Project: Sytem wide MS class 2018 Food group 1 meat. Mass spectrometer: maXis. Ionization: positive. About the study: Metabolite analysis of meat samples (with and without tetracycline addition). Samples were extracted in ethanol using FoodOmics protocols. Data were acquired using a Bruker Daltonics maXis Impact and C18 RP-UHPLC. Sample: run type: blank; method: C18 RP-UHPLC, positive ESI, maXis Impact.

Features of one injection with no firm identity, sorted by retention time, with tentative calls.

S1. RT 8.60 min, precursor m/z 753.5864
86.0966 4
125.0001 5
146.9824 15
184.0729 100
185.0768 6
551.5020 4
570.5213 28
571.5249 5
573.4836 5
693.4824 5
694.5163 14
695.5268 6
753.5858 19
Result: Best ion formula, uncertain: C41H83N2NaO6P+. Likely class: Sphingolipids.
Assigned peaks: 753.5858 C41H83N2NaO6P+ precursor; 694.5163 C38H74NNaO6P+ (C3H9N lost); 146.9824 C2H5NaO4P+

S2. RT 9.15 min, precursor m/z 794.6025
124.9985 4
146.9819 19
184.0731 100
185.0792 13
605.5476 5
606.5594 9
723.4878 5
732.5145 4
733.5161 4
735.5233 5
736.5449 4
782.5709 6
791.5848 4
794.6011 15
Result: Ion C46H85NO7P+, likely [M+H]+ of C46H84NO7P; structure open. Likely class: Glycerophospholipids. A better scan would help confirm this.
Assigned peaks: 794.6011 C46H85NO7P+ precursor; 605.5476 C39H73O4+ (C7H12NO3P lost); 184.0731 C5H15NO4P+

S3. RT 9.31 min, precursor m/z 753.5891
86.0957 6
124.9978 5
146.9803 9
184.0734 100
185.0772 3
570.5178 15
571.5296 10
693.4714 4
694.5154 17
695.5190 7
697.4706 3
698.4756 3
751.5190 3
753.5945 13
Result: Best ion formula, uncertain: C41H83N2NaO6P+. Likely class: Sphingolipids.
Assigned peaks: 753.5945 C41H83N2NaO6P+ precursor; 694.5154 C38H74NNaO6P+ (C3H9N lost); 124.9978 C4HN2O3+; 86.0957 C5H12N+

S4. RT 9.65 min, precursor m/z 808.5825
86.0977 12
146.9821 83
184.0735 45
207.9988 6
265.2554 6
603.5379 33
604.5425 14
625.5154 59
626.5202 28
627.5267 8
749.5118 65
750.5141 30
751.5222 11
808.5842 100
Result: Ion C44H84NNaO8P+, likely [M+Na]+ of C44H84NO8P; structure open. Likely class: Glycerophospholipids.
Assigned peaks: 808.5842 C44H84NNaO8P+ precursor; 751.5222 C41H77NaO8P+ (C3H7N lost); 749.5118 C41H75NaO8P+ (C3H9N lost); 207.9988 C3H8NNaO6P+; 146.9821 C2H5NaO4P+

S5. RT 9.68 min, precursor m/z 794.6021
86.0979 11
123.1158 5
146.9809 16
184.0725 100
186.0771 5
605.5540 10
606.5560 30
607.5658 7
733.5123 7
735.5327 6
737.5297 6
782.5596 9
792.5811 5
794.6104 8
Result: Best ion formula, uncertain: C46H85NO7P+. A better scan would help confirm this.
Assigned peaks: 794.6104 C46H85NO7P+ precursor; 735.5327 C43H76O7P+ (C3H9N lost); 607.5658 C39H75O4+ (C7H10NO3P lost); 606.5560 C35H77NO4P+ (C11H8O3 lost); 184.0725 C5H15NO4P+

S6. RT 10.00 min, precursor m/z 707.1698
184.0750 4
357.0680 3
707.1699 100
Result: Likely siloxane background ion. A better scan would help confirm this.

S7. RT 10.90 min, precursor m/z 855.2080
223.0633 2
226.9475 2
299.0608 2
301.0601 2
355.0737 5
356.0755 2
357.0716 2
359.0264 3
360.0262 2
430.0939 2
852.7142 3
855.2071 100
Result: Likely siloxane background ion.

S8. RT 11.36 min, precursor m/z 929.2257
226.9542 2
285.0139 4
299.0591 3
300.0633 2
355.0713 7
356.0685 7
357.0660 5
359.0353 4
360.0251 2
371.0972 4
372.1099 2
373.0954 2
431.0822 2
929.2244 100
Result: Likely siloxane background ion. A better scan would help confirm this.

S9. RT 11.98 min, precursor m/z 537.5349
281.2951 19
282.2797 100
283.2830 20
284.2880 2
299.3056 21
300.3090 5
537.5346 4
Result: Tentatively N-[2-(hexadecanoylamino)ethyl]hexadecanamide, CCCCCCCCCCCCCCCC(=O)NCCNC(=O)CCCCCCCCCCCCCCC or a related isomer (C34H68N2O2, [M+H]+). Likely class: Fatty Acyls.
Chance of each structure for C34H68N2O2 [M+H]+: 68% N-[2-(hexadecanoylamino)ethyl]hexadecanamide, CCCCCCCCCCCCCCCC(=O)NCCNC(=O)CCCCCCCCCCCCCCC; 32% none of these
Assigned peaks: 537.5346 C34H69N2O2+ precursor; 299.3056 C18H39N2O+; 282.2797 C18H36NO+; 281.2951 C18H37N2+

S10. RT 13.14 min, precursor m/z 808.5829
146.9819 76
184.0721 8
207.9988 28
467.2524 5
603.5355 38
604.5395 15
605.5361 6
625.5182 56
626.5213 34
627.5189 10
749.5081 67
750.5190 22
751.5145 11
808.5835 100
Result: Ion formula C44H84NNaO8P+; adduct and structure open. Likely class: Glycerophospholipids.
Assigned peaks: 808.5835 C44H84NNaO8P+ precursor; 750.5190 C41H76NaO8P+•; 749.5081 C41H75NaO8P+ (C3H9N lost); 626.5213 C35H74NNaO4P+ (C9H10O4 lost); 467.2524 C23H41NaO6P+; 207.9988 C3H8NNaO6P+; 184.0721 C9H12O4+•; 146.9819 C2H5NaO4P+

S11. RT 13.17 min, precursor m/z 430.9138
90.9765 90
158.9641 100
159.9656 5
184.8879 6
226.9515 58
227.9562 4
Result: Likely salt cluster ion: C6H6O12Na7+.

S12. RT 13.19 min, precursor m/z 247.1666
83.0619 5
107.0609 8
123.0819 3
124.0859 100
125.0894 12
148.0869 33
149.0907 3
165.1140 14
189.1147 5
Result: Best ion formula, uncertain: C12H19N6+. This spectrum alone may not be enough to confirm it.

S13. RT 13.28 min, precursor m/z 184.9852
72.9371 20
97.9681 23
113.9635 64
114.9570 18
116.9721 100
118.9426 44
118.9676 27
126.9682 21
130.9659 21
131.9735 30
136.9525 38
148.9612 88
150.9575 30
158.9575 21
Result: Likely inorganic or metal-containing ion.

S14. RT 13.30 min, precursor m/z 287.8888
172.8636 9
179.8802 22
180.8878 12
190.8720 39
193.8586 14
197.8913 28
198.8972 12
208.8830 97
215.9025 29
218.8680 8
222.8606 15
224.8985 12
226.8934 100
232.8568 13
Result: Likely inorganic or metal-containing ion.

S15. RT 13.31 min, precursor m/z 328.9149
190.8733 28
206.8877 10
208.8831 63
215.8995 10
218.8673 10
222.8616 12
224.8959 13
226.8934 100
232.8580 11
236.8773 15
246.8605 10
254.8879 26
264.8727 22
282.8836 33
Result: Likely inorganic or metal-containing ion.

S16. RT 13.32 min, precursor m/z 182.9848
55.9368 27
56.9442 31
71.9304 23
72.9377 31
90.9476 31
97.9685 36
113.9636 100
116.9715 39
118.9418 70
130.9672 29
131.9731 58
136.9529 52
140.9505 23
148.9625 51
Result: Likely inorganic or metal-containing ion.
